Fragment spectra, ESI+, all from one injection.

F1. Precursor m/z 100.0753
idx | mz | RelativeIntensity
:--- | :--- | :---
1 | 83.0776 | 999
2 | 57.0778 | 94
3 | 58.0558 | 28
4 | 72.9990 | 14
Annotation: Ion formula C5H10NO+; adduct and structure open. A better scan would help confirm this. Much of the strong signal is not assigned to this ion. It comes off at 512 s.

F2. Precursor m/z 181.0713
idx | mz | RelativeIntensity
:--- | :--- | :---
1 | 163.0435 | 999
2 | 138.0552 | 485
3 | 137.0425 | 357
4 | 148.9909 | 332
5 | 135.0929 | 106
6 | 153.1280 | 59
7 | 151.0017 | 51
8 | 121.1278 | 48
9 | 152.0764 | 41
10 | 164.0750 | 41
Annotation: Best ion formula, uncertain: C7H9N4O2+. A better scan would help confirm this. Much of the strong signal is not assigned to this ion. It comes off at 517 s.

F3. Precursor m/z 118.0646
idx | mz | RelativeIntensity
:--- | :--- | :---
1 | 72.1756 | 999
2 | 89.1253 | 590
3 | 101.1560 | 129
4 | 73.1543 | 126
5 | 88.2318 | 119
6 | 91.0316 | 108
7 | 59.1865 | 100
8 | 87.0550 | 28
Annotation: Best ion formula, uncertain: C8H8N+. A better scan would help confirm this. Much of the strong signal is not assigned to this ion. It comes off at 527 s.

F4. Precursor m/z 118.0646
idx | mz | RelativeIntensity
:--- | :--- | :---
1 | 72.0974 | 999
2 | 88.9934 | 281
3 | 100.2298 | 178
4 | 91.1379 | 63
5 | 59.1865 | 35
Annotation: Best ion formula, uncertain: C8H8N+. A better scan would help confirm this. Much of the strong signal is not assigned to this ion. It comes off at 528 s.

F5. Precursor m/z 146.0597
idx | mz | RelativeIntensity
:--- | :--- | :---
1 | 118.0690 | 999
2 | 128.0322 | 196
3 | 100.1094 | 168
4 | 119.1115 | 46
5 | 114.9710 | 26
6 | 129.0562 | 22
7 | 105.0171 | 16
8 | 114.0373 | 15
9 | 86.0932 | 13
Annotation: Best ion formula, uncertain: C9H8NO+. A better scan would help confirm this. Much of the strong signal is not assigned to this ion. It comes off at 533 s.

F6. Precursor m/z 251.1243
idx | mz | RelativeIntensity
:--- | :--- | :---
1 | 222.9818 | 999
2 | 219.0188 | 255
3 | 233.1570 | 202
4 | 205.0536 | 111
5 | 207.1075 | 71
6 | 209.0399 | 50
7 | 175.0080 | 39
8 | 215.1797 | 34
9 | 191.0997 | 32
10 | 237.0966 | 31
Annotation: Best ion formula, uncertain: C12H20NaO4+. This ion alone may not settle the call. Much of the strong signal is not assigned to this ion. It comes off at 541 s.

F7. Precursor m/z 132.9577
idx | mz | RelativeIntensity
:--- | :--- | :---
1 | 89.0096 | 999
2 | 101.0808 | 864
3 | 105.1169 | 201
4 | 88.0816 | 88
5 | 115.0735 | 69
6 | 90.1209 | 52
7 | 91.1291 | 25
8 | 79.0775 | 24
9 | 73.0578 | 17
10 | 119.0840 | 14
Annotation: Reads as inorganic or metal-containing ion. A better scan would help confirm this. Confidence 0.66. It comes off at 543 s.

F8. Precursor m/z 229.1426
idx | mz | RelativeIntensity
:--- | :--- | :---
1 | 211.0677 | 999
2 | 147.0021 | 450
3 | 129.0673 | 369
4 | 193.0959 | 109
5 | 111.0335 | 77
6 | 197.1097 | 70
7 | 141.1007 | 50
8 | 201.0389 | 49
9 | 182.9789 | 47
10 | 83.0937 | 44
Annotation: Best ion formula, uncertain: C12H21O4+. A better scan would help confirm this. Much of the strong signal is not assigned to this ion. It comes off at 544 s.

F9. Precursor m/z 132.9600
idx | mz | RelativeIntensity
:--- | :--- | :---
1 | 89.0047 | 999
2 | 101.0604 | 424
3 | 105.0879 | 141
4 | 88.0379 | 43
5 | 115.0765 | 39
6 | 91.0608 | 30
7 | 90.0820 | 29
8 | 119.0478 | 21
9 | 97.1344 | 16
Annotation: Reads as inorganic or metal-containing ion. A better scan would help confirm this. Confidence 0.78. It comes off at 549 s.

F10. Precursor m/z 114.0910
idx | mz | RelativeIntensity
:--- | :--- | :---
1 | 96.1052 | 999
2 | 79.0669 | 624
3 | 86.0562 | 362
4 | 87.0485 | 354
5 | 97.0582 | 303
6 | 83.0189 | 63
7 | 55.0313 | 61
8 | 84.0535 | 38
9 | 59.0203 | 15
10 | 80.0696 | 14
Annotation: Best ion formula, uncertain: C6H12NO+. A better scan would help confirm this. Much of the strong signal is not assigned to this ion. It comes off at 567 s.

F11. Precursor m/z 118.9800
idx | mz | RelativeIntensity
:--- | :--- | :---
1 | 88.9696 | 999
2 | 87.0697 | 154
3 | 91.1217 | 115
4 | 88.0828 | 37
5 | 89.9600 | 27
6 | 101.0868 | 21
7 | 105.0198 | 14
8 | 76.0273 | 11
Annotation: Reads as inorganic or metal-containing ion. A better scan would help confirm this. Confidence 0.78. It comes off at 573 s.

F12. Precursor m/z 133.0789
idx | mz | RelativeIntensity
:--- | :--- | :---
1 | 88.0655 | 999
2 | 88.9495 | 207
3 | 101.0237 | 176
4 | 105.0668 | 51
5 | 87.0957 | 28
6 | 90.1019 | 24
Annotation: Best ion formula, uncertain: C5H13N2S+. A better scan would help confirm this. Much of the strong signal is not assigned to this ion. It comes off at 578 s.

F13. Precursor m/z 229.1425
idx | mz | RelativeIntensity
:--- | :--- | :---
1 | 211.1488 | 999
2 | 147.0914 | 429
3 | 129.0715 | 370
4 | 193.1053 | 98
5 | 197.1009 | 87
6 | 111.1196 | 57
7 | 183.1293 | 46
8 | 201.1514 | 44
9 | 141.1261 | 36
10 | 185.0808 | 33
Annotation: Best ion formula, uncertain: C12H21O4+. A better scan would help confirm this. Much of the strong signal is not assigned to this ion. It comes off at 585 s.

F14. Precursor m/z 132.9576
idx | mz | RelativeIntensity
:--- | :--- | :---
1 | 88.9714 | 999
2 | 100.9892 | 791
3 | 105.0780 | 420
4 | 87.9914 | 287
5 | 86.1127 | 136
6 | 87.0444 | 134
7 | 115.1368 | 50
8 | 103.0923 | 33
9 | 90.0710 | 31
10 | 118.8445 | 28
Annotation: Reads as inorganic or metal-containing ion. A better scan would help confirm this. Confidence 0.76. It comes off at 593 s.

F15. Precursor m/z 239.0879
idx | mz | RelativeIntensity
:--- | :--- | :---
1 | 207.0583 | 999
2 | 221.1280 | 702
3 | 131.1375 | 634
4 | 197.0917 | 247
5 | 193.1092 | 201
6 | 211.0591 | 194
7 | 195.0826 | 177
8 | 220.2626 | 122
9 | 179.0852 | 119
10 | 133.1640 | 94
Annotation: Reads as siloxane background ion. A better scan would help confirm this. Confidence 0.82. It comes off at 602 s.

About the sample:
Mass spectrometer: LTQ Orbitrap Velos (Thermo Scientific)
Run details: run type: pooled QC
Title: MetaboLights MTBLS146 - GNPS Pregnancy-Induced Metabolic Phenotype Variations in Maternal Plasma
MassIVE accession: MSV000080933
